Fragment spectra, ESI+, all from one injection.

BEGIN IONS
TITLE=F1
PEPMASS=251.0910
233.0801 100 C13H13O4+ (loss of H2O)
205.0860 23 C12H13O3+ (loss of CH2O2)
215.0703 12 C13H11O3+ (loss of 2 H2O)
234.0829 11
191.0696 11 C11H11O3+ (loss of C2H4O2)
147.0792 9 C10H11O+ (loss of C3H4O4)
251.0913 8 C13H15O5+ (precursor)
95.0855 8 C7H11+ (loss of C6H4O5)
218.0544 5
119.0851 5 C9H11+ (loss of C4H4O5)
204.0355 4
137.0974 4
203.0305 4
175.0373 4 C10H7O3+ (loss of C3H8O2)
206.0895 4
163.0727 3
157.1032 3
190.0599 3
END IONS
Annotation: Likely Citrinin, CC1=C2C(=COC(C)C2C)C(=O)C(C(=O)O)=C1O or a close isomer (C13H14O5, [M+H]+). It comes off at 3.9 min.
Structure candidates for C13H14O5 [M+H]+, most likely first: Citrinin, CC1=C2C(=COC(C)C2C)C(=O)C(C(=O)O)=C1O: 0.50 | not listed: 0.50

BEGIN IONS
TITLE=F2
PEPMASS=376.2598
376.2598 100 C21H34N3O3+ (precursor)
302.1867 33 C17H24N3O2+ (loss of C4H10O)
292.2023 31 C16H26N3O2+ (loss of C5H8O)
209.1284 17 C11H17N2O2+ (loss of C10H17NO)
293.1873 13
275.1754 11 C16H23N2O2+ (loss of C5H11NO)
303.1906 8
218.1286 8 C12H16N3O+ (loss of C9H18O2)
208.1452 5
358.2469 5 C21H32N3O2+ (loss of H2O)
125.0692 3
219.1126 3 C12H15N2O2+ (loss of C9H19NO)
294.1918 3
276.1797 2
126.0551 2 C6H8NO2+
210.1131 2 C11H16NO3+ (loss of C10H18N2)
343.2292 1
191.1180 1
END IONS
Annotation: [M+H]+ of C21H33N3O3, probably CC(C)(C)C(=O)Nc1cc(NC(=O)C(C)(C)C)cc(NC(=O)C(C)(C)C)c1. Class: Benzene and substituted derivatives. It comes off at 4.4 min.
Structure candidates for C21H33N3O3 [M+H]+, most likely first: CC(C)(C)C(=O)Nc1cc(NC(=O)C(C)(C)C)cc(NC(=O)C(C)(C)C)c1: 0.71 | not listed: 0.29

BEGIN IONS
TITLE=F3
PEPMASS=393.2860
376.2609 100 C21H34N3O3+ (loss of NH3)
377.2664 22
302.1887 13 C19H26O3+•
292.2037 12 C18H28O3+•
293.1925 6
358.2533 5
123.0804 5 C8H11O+
378.2596 5
275.1752 4
163.0731 4
97.0630 4
209.1325 3
221.1261 3
335.1852 3
209.0797 3
218.1274 3
223.0950 3
303.1877 3
END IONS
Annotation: Tentatively CC(C)(C)C(=O)Nc1cc(NC(=O)C(C)(C)C)cc(NC(=O)C(C)(C)C)c1 (C21H33N3O3, [M+NH4]+). Class: Benzene and substituted derivatives. It comes off at 4.4 min.
Structure candidates for C21H33N3O3 [M+NH4]+, most likely first: CC(C)(C)C(=O)Nc1cc(NC(=O)C(C)(C)C)cc(NC(=O)C(C)(C)C)c1: 0.65 | N-[3,5-bis(2-methylbutanoylamino)phenyl]-2-methylbutanamide, CCC(C)C(=O)Nc1cc(NC(=O)C(C)CC)cc(NC(=O)C(C)CC)c1: 0.05 | not listed: 0.30

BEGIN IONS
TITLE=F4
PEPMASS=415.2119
119.0844 100 C9H11+
107.0830 19
120.0861 19
209.0767 17
135.0799 16 C9H11O+
123.0796 14 C8H11O+
197.0809 12
109.0657 12 C7H9O+
115.0739 11 C6H11O2+
97.0621 11
121.1007 9 C9H13+
91.0512 9
111.0449 8 C6H7O2+
99.0428 8 C5H7O2+
123.0471 8
169.0890 7
149.1294 7
155.0673 7
END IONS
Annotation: Ion C24H31O6+, likely [M+H]+ of C24H30O6; structure open. It comes off at 4.6 min.
Structure candidates, most likely first: COCC(Cc1ccc(OC)c(OC)c1)C(COC)Cc1cc(OC)c2c(c1)OCO2 as [M+H-H2O]+: 0.14 | Dimethyldibenzylidene sorbitol, Cc1ccc(C2OC3COC(c4ccc(C)c(C)c4)OC3C(C(O)CO)O2)cc1C as [M+H]+: 0.03 | not listed: 0.83

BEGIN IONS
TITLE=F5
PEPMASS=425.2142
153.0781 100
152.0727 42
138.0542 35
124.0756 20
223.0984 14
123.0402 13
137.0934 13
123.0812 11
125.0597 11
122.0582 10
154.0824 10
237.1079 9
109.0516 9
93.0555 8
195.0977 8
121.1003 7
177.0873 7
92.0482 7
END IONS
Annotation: Tentative composition C20H34NaO8+. The call may need more than this one scan. Some main peaks are unassigned, so the spectrum may be mixed. It comes off at 4.7 min.

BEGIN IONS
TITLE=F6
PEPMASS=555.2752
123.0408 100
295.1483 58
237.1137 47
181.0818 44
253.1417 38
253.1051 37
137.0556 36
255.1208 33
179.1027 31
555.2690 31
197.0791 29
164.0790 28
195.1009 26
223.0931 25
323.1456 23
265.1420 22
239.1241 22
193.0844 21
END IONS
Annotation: Unknown. It comes off at 5.0 min.

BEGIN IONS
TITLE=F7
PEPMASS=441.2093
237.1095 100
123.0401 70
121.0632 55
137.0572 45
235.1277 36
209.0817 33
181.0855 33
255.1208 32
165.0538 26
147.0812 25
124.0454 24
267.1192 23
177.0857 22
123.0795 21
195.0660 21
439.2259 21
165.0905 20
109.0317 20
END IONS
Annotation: No annotation. It comes off at 5.5 min.

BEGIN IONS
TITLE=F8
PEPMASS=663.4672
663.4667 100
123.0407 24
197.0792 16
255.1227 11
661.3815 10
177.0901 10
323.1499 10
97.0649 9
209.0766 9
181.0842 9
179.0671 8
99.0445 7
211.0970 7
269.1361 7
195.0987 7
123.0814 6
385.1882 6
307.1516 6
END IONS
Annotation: Ranked ion formulas (unconfirmed): C33H68NaO11+ 0.09. Fragments with one fitting formula: 123.0814 C8H11O+, 99.0445 C5H7O2+. It comes off at 5.7 min.

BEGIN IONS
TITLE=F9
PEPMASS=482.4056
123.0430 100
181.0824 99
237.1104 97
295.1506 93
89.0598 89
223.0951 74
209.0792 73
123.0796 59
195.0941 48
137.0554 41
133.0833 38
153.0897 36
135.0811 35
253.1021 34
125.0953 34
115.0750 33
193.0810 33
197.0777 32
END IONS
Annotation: Tentative composition C25H56NO7+. The call may need more than this one scan. It comes off at 5.8 min.

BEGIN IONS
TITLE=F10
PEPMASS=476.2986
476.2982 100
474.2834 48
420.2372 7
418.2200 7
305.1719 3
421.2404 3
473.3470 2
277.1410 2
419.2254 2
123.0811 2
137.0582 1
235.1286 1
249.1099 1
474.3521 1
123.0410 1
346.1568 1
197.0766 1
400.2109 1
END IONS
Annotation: Tentative composition C25H43NNaO6+. A better scan would help confirm this. It comes off at 5.9 min.

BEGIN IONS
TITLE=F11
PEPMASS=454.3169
250.1068 100
248.0908 90 C13H14NO4+
206.0813 81 C11H12NO3+
149.0949 71 C10H13O+
178.1233 56 C11H16NO+
176.1063 54 C11H14NO+
204.1016 38 C12H14NO2+
202.0864 36 C12H12NO2+
222.1146 35
136.0751 25 C8H10NO+
209.0782 24
179.0705 21
161.0592 21 C10H9O2+
224.0897 19 C11H14NO4+
123.0408 17
193.0835 17
251.1111 16
148.1106 14 C10H14N+
END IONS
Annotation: Tentative composition C25H44NO6+. This ion alone may not settle the call. It comes off at 5.9 min.

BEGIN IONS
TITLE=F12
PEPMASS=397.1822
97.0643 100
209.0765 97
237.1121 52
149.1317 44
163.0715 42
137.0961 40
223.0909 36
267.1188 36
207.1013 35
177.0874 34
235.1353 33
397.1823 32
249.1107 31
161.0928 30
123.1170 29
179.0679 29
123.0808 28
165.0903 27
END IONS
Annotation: Fragments with one fitting formula: 149.1317 C11H17+, 123.1170 C9H15+, 123.0808 C8H11O+. It comes off at 5.9 min.

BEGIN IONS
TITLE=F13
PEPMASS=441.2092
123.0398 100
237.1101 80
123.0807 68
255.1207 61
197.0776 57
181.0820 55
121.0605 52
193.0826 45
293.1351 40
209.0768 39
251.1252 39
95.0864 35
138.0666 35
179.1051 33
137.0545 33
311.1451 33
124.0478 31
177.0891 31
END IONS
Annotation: Tentative composition C22H33O9+. A better scan would help confirm this. Some main peaks are unassigned, so the spectrum may be mixed. It comes off at 6.0 min.

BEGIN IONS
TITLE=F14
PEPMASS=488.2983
488.2981 100 C26H43NNaO6+ (precursor)
432.2357 10 C22H35NNaO6+ (loss of C4H8)
209.0767 6
123.0780 4 C6H12NaO+
223.0953 3
123.0401 3
179.1054 3 C11H15O2+
433.2423 3 C22H36NNaO6+•
431.3589 3
255.1193 3
197.0737 2
434.2548 2
109.0637 2 C7H9O+
179.0664 2
195.0962 2
358.1601 2 C18H25NNaO5+ (loss of C8H18O)
210.0826 2
137.0586 2
END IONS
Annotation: Tentative composition C26H43NNaO6+. It comes off at 6.0 min.

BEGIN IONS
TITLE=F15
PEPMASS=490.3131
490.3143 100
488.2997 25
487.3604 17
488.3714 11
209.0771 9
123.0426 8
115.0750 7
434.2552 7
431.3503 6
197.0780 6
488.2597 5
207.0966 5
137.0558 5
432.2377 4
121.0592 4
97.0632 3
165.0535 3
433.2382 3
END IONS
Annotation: Unknown. It comes off at 6.0 min.

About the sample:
MS platform: impact HD
Sample: run type: blank
Dataset: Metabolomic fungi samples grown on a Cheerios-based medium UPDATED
Keywords: Metabolomic, fungi, Microbes, Cheerios
